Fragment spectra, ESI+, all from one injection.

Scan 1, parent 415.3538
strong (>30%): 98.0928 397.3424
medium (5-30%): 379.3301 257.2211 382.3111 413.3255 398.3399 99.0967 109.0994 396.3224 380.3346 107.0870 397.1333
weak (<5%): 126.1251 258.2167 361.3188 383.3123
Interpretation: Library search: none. No formula scored well. Losses from the precursor: H2O to 397.3424, 2 H2O to 379.3301. Small ions: 107.0870 C8H11+. Retention 11.0 min.

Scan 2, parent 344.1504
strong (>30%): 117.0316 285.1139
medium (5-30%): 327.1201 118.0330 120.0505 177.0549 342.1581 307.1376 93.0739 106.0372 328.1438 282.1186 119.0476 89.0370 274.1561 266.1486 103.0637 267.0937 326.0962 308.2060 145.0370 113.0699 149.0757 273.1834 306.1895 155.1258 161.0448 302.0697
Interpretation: Best ion formula, uncertain: C19H22NO5+. Much of the strong signal is not assigned to this ion. Retention 11.0 min.

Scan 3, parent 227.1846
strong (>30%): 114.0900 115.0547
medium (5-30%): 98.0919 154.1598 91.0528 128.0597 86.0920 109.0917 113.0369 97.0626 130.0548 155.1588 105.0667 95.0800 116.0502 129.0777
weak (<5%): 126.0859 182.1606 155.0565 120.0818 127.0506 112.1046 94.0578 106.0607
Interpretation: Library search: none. No formula scored well. Retention 11.0 min.

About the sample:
Source: Streptomyces
Instrument: GCT
Study design: Streptomyces isolates were obtained from marine sponges around an island and profiled by mass spectrometry. The runs are four different isolates without replicates or a designed comparison.
Setting: marine sponge-associated
Material: bacterial culture isolated from marine sponge
Data set: Streptomyces from around Sabang island
Tags: Marine Bacteria, Streptomyces
